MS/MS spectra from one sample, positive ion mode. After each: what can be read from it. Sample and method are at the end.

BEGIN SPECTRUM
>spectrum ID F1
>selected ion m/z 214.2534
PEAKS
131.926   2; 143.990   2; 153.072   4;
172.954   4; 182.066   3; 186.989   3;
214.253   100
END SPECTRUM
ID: Ion formula probably C14H32N+. Observed at 346 s.

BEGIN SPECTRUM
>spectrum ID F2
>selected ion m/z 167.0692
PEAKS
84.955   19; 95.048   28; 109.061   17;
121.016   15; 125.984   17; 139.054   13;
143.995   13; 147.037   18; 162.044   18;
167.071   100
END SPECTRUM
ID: Ion formula probably C9H11O3+. A better scan would help confirm this. Some main peaks are unassigned, so the spectrum may be mixed. Observed at 349 s.

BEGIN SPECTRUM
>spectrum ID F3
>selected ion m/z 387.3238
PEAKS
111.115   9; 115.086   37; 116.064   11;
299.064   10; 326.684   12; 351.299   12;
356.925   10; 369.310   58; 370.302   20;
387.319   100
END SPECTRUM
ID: Ion formula probably C21H43N2O4+. Observed at 360 s.

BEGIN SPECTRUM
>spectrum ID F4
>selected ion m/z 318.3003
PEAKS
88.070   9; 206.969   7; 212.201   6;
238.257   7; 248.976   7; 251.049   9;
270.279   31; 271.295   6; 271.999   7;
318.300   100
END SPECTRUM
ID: Ion formula probably C18H40NO3+. Observed at 381 s.

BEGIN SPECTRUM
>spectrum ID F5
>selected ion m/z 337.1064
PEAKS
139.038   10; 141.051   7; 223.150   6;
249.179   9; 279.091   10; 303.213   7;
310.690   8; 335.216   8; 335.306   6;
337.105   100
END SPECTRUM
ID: Ion formula probably C18H18NaO5+. Another ion of the same compound would help confirm this. Observed at 386 s.

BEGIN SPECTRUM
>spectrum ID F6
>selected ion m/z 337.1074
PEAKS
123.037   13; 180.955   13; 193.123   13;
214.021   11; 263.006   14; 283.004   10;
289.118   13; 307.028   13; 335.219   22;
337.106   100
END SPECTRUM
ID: Ion formula probably C18H18NaO5+. Another ion of the same compound would help confirm this. Observed at 388 s.

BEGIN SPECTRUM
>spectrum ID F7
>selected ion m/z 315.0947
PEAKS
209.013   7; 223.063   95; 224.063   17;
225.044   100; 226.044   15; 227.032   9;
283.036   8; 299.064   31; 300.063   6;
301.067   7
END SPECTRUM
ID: Reads as siloxane background ion. Observed at 392 s.

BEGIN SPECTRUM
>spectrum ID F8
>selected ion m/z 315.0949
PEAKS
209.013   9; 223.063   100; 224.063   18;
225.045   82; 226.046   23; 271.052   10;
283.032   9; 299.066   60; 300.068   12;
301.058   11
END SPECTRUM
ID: Reads as siloxane background ion. Observed at 395 s.

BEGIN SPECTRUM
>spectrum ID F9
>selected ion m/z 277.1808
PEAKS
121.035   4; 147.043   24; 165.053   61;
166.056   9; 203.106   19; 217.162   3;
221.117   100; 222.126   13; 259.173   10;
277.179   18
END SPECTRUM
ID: Tentatively 3,5-Di-tert-butyl-4-hydroxycinnamic acid, (E)-, CC(C)(C)c1cc(C=CC(=O)O)cc(C(C)(C)C)c1O (C17H24O3, [M+H]+). Class: Cinnamic acids and derivatives. Observed at 405 s.
Peak assignments: 147.043: C9H7O2+; 165.053: C9H9O3+; 203.106: C13H15O2+ loss of C4H10O; 221.117: C13H17O3+ loss of C4H8; 277.179: precursor
Ranked candidates for C17H24O3 [M+H]+: 3,5-Di-tert-butyl-4-hydroxycinnamic acid, (E)-, CC(C)(C)c1cc(C=CC(=O)O)cc(C(C)(C)C)c1O, p=67%; 6,8-ditert-butyl-2-hydroxy-2,3-dihydrochromen-4-one, CC(C)(C)c1cc2c(c(C(C)(C)C)c1)OC(O)CC2=O, p=4%; other, p=29%

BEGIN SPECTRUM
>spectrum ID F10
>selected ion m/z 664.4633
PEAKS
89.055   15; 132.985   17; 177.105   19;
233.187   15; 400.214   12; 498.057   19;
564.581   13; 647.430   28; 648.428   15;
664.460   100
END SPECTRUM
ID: The ion is C34H66NO11+. A better scan would help confirm this. Observed at 408 s.

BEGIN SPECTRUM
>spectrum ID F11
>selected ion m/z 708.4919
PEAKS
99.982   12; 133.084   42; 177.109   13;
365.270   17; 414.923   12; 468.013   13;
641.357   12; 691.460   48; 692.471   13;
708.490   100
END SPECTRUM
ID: The ion is C36H70NO12+. A better scan would help confirm this. Observed at 408 s.

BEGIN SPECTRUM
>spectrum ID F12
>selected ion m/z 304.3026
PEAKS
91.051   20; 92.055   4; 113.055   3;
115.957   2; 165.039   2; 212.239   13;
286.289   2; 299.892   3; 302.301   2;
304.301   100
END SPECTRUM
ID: Ion formula probably C21H38N+. A better scan would help confirm this. Observed at 420 s.

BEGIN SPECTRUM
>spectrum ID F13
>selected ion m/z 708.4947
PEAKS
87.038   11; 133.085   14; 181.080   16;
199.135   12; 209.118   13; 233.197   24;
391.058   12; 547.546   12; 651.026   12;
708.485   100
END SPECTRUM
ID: Ion formula probably C36H70NO12+. A better scan would help confirm this. Observed at 420 s.

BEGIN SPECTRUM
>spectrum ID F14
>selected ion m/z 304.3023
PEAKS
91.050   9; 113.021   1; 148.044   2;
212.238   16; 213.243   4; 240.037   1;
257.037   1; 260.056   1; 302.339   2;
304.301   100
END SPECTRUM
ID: Ion formula probably C21H38N+. Class: Benzene and substituted derivatives. A better scan would help confirm this. Observed at 422 s.
Peak assignments: 212.238: C14H30N+ loss of C7H8; 304.301: precursor

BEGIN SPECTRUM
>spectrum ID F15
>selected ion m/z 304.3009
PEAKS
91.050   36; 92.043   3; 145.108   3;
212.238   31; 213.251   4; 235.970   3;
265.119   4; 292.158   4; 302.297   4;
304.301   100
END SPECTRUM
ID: Ion formula probably C21H38N+. Observed at 425 s.

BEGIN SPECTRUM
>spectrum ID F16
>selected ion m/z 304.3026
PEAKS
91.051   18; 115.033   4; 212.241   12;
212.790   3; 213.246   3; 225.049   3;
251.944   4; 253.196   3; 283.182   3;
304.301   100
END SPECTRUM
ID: Ion formula probably C21H38N+. A better scan would help confirm this. Observed at 426 s.

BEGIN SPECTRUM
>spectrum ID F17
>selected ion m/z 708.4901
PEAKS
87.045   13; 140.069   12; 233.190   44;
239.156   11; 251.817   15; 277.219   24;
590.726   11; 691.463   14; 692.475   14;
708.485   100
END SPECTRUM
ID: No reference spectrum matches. No confident formula. Mass differences fit NH3 to 691.463. Fragments with one fitting formula: 87.045 C4H7O2+. Observed at 427 s.

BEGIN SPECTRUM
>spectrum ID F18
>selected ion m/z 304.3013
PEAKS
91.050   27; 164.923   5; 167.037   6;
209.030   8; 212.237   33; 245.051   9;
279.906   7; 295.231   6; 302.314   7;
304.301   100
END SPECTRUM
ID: Ion formula probably C21H38N+. Observed at 427 s.

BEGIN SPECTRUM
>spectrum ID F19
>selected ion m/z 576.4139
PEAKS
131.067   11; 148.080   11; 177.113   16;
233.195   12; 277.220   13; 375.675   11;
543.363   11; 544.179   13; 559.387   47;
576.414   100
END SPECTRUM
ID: The ion is C30H58NO9+. A better scan would help confirm this. Observed at 428 s.

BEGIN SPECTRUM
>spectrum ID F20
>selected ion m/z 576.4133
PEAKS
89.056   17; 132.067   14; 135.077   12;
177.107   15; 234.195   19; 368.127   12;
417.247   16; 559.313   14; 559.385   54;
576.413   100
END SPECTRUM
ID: The ion is C30H58NO9+. A better scan would help confirm this. Observed at 431 s.

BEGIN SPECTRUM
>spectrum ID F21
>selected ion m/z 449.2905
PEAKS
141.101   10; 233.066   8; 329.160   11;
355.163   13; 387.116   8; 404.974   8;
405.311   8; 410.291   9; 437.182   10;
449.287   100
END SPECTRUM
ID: Ion formula probably C24H42NaO6+. Another ion of the same compound would help confirm this. Observed at 431 s.

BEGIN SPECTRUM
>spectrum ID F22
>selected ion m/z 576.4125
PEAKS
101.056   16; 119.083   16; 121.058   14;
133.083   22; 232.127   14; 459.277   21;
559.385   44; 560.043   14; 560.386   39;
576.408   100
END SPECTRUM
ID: The ion is C30H58NO9+. A better scan would help confirm this. Observed at 432 s.

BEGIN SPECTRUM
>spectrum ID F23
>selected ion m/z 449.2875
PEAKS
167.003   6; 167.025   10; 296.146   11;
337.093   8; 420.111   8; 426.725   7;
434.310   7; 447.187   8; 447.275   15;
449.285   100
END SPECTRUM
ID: The ion is C24H42NaO6+. Another ion of the same compound would help confirm this. Observed at 432 s.

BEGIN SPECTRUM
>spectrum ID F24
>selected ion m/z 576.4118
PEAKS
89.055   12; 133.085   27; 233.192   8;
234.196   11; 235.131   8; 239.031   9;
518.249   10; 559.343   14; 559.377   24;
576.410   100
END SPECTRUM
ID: The ion is C30H58NO9+. A better scan would help confirm this. Observed at 433 s.

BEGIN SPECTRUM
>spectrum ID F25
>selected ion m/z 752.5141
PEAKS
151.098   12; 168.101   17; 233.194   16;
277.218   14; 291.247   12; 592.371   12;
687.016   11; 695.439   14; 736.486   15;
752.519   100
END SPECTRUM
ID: Ion formula probably C38H74NO13+. A better scan would help confirm this. Observed at 434 s.

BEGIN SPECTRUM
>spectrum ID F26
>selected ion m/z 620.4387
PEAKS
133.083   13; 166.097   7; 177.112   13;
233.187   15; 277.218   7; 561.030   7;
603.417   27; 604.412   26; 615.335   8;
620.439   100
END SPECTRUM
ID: Ion formula probably C32H62NO10+. A better scan would help confirm this. Observed at 435 s.

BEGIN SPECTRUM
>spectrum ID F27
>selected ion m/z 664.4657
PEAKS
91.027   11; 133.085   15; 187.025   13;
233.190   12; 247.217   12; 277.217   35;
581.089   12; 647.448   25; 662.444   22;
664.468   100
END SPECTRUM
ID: The ion is C34H66NO11+. A better scan would help confirm this. Observed at 435 s.

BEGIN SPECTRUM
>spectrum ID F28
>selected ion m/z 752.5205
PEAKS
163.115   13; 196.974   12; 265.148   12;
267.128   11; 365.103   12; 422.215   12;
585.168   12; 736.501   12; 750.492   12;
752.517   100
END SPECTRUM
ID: Ion formula probably C38H74NO13+. A better scan would help confirm this. Observed at 435 s.

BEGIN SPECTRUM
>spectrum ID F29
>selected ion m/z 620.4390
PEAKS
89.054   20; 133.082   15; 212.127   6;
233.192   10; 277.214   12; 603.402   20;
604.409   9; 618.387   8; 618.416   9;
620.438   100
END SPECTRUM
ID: Ion formula probably C32H62NO10+. A better scan would help confirm this. Observed at 436 s.

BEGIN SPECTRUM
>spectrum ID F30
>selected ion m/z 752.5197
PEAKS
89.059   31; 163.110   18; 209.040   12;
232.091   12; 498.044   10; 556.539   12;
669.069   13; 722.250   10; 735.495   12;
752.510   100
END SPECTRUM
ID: Ion formula probably C38H74NO13+. A better scan would help confirm this. Observed at 436 s.

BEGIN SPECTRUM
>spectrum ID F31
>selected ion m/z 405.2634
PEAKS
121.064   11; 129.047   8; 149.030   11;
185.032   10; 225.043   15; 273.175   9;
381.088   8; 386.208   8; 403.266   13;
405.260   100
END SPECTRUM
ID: Ion formula probably C22H38NaO5+. Another ion of the same compound would help confirm this. Observed at 436 s.

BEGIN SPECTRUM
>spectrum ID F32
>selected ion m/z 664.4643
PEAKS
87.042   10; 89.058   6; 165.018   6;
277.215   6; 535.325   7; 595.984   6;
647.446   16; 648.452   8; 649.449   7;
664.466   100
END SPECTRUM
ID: The ion is C34H66NO11+. A better scan would help confirm this. Observed at 437 s.

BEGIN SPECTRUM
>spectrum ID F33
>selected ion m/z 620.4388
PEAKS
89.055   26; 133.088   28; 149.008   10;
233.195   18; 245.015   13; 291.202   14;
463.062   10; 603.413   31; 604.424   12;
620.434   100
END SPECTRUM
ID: Ion formula probably C32H62NO10+. A better scan would help confirm this. Observed at 437 s.

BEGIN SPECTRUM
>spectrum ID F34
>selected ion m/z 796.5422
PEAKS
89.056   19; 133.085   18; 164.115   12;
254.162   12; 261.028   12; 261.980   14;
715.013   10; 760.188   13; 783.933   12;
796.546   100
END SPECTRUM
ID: The ion is C40H78NO14+. A better scan would help confirm this. Observed at 437 s.

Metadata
Acquired on: maXis 4G
Run type: blank
Data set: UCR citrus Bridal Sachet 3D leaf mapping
Tags: citrus, orange, HLB, greening, leaf
